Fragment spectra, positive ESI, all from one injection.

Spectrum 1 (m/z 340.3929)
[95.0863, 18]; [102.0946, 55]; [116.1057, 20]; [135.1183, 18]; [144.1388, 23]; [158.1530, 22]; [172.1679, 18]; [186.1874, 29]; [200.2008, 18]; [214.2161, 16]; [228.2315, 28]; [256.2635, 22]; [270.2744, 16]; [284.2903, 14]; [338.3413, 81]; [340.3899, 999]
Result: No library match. No confident formula. Small ions: 135.1183 C10H15+, 95.0863 C7H11+. Retention time: 532 s.

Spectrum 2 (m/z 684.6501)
[252.2696, 101] C17H34N+; [264.2670, 420]; [265.2545, 183] C18H33O+; [266.2580, 42]; [270.2774, 63]; [282.2792, 999] C18H36NO+; [283.2830, 166]; [300.2888, 436] C18H38NO2+; [301.2921, 63]; [384.3809, 47]; [648.6295, 87] C42H82NO3+; [649.6298, 48]; [666.6414, 330] C42H84NO4+; [667.6402, 171]; [668.6468, 43]
Result: Tentatively the lipid Cer 42:0;O4 (C42H85NO5, [M+H]+). Estimated probability 0.53. Retention time: 544 s.

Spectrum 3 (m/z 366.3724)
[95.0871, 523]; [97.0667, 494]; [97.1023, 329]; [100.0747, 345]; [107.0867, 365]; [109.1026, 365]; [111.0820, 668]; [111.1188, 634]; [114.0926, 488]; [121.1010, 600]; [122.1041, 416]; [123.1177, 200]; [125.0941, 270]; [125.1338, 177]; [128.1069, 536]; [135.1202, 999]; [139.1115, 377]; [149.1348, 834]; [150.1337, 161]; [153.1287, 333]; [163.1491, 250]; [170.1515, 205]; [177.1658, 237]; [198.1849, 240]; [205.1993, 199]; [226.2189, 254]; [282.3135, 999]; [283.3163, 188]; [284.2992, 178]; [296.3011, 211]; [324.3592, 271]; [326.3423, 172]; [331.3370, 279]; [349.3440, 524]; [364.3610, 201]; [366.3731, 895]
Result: Ion formula probably C24H48NO+. This scan alone may not settle the call. Retention time: 536 s.

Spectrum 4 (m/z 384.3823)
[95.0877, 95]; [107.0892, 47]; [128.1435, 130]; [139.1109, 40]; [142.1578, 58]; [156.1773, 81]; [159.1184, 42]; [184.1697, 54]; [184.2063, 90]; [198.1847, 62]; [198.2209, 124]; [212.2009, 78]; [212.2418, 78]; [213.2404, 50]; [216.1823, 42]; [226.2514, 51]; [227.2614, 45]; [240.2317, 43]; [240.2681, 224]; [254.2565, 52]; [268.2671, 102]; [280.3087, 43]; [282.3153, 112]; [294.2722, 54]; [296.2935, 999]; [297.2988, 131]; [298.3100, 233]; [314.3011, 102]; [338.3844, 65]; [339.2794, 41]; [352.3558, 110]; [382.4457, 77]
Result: The ion is C24H50NO2+. This scan alone may not settle the call. Retention time: 542 s.

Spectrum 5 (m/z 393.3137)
[109.1047, 44]; [155.0855, 51] C12H11+; [173.0979, 51] C12H13O+; [183.1177, 58] C14H15+; [199.1074, 46]; [209.1329, 54] C16H17+; [211.1515, 46]; [224.1548, 44]; [241.1587, 44] C17H21O+; [253.1616, 159]; [254.1642, 42]; [267.1737, 67] C19H23O+; [268.1819, 999] C19H24O+•; [269.1870, 222]; [393.3136, 411] C28H41O+ precursor
Result: Ion formula probably C28H41O+. This scan alone may not settle the call. Estimated probability 0.85. Retention time: 539 s.
Candidates for C28H40O [M+H]+, with the chance of each: Ergosta-4,6,8(14),22-tetraen-3-one, CC(C)C(C)C=CC(C)C1CCC2=C3C=CC4=CC(=O)CCC4(C)C3CCC21C, p=0.17; CC(C)C(C)C=CC(C)C1CCC2C3C=CC4=CC(=O)CCC4(C)C3=CCC12C, p=0.09; 24-methylenecholesta-4,6,8(14)-trien-3-one, C=C(CCC(C)C1CCC2=C3C=CC4=CC(=O)CCC4(C)C3CCC21C)C(C)C, p=0.04; not listed, p=0.70

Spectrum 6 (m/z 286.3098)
[100.1186, 61]; [114.1302, 40]; [142.1603, 120] C9H20N+; [144.1420, 41]; [185.2154, 44]; [195.0913, 51]; [198.2228, 180] C13H28N+; [199.2321, 42]; [212.2365, 77]; [216.2273, 97]; [226.1154, 72]; [226.2545, 143] C15H32N+; [240.2709, 107] C16H34N+; [254.2845, 999] C17H36N+; [255.2880, 249]; [256.2921, 53]; [284.3005, 74]; [284.3261, 78]; [286.3115, 165] C18H40NO+ precursor
Result: C18H40NO+; most likely C18H39NO as [M+H]+. No structure assigned. This scan alone may not settle the call. Estimated probability 0.91. Retention time: 548 s.

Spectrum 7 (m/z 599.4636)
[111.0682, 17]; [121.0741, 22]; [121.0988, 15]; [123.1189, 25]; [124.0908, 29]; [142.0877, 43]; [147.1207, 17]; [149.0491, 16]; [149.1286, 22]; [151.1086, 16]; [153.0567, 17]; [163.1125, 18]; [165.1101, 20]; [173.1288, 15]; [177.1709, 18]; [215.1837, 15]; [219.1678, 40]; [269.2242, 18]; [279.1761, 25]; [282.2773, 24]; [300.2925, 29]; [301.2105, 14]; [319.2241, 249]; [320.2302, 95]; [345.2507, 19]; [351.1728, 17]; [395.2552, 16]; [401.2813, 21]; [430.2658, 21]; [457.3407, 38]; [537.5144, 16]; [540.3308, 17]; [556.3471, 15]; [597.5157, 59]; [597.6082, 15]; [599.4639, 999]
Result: Ion formula probably C36H64NaO5+. This scan alone may not settle the call. Retention time: 530 s.

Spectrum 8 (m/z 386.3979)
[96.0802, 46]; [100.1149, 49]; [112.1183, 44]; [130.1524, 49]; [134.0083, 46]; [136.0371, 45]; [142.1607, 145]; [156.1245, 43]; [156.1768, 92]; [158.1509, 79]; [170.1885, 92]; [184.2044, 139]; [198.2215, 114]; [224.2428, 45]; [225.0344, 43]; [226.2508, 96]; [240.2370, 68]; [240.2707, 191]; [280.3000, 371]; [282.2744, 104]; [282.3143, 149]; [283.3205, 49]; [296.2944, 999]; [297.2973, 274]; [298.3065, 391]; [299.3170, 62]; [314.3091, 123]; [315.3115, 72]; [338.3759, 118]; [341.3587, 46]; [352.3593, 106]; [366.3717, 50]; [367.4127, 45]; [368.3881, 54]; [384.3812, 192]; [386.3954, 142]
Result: Ion formula probably C24H52NO2+. This scan alone may not settle the call. Some main peaks are unassigned, so the spectrum may be mixed. Retention time: 541 s.

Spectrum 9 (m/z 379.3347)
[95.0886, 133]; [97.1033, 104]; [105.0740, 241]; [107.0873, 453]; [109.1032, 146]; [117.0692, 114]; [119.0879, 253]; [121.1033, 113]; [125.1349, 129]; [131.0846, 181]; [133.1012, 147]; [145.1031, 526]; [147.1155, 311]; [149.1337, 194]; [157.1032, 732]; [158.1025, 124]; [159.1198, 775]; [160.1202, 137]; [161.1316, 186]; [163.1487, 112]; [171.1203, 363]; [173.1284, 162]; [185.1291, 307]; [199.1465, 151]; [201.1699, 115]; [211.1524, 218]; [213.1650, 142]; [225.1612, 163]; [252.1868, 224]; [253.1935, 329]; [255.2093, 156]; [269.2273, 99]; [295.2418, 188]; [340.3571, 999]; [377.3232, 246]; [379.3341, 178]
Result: The ion is C28H43+. This scan alone may not settle the call. Some main peaks are unassigned, so the spectrum may be mixed. Retention time: 550 s.

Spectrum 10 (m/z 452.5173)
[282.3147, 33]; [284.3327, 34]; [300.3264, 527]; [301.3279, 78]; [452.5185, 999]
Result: Ion formula probably C31H66N+. Retention time: 536 s.

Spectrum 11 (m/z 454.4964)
[282.3141, 70]; [300.3266, 999] C19H42NO+; [301.3295, 182]; [452.5190, 365]
Result: Ion formula probably C30H64NO+. Estimated probability 0.81. Retention time: 546 s.

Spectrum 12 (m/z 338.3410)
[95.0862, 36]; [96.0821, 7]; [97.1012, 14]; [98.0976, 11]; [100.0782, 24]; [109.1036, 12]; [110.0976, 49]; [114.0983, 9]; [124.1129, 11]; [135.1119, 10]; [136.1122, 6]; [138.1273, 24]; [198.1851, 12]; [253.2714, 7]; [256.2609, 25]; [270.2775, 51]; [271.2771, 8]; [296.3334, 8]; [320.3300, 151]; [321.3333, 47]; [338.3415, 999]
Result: The ion is C22H44NO+. This scan alone may not settle the call. Retention time: 543 s.

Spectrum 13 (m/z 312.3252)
[95.0844, 10]; [97.1031, 21]; [98.0980, 23]; [126.1297, 12]; [238.2561, 8]; [266.2834, 8] C18H36N+; [280.2981, 9]; [294.3153, 184] C20H40N+; [295.3169, 40]; [312.3250, 999] C20H42NO+ precursor
Result: Ion formula probably C20H42NO+. This scan alone may not settle the call. Estimated probability 0.85. Retention time: 534 s.

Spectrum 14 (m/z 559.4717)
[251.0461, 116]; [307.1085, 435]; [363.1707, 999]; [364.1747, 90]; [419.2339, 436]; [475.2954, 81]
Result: Ion formula probably C36H63O4+. This scan alone may not settle the call. Some main peaks are unassigned, so the spectrum may be mixed. Retention time: 531 s.

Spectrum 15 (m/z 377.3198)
[95.0880, 188]; [107.0885, 137]; [109.1026, 207] C8H13+; [121.1025, 155] C9H13+; [123.1154, 113]; [142.0768, 95]; [143.0864, 199] C11H11+; [145.1016, 114] C11H13+; [155.0866, 259] C12H11+; [157.1015, 595] C12H13+; [159.1180, 159] C12H15+; [169.1009, 94] C13H13+; [171.1162, 229]; [173.1325, 105] C13H17+; [181.1012, 100] C14H13+; [183.1157, 508]; [184.1295, 122]; [185.1339, 326] C14H17+; [195.1152, 252]; [197.1339, 400] C15H17+; [199.1476, 600] C15H19+; [209.1333, 106] C16H17+; [211.1469, 347]; [212.1513, 155]; [213.1589, 134]; [223.1508, 176]; [225.1638, 369] C17H21+; [237.1631, 624] C18H21+; [238.1704, 164]; [239.1757, 108]; [251.1810, 831] C19H23+; [252.1876, 999] C19H24+•; [253.1943, 632] C19H25+; [279.2114, 108] C21H27+; [293.2258, 175] C22H29+; [377.3168, 384]
Result: Ion formula probably C28H41+. Estimated probability 0.73. Retention time: 536 s.
Candidates, with the chance of each: CC(C)C(C)C=CC(C)C1CC=C2C3=C(CCC21C)C1(C)CCC(O)CC1=CC3 as [M+H-H2O]+, p=0.08; CC(C)C(C)C=CC(C)C1CCC2C3=CC=C4C=CCCC4(C)C3=CCC21C as [M+H]+, p=0.07; not listed, p=0.85

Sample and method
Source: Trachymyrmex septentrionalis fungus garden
MS platform: maXis
Study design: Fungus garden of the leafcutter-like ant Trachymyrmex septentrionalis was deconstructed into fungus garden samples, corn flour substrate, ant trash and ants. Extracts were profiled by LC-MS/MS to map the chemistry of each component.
Run details: extract: dichloromethane:methanol 2:1; material: fungus garden; method: C18 reversed phase, ESI positive, maXis Q-TOF
Study: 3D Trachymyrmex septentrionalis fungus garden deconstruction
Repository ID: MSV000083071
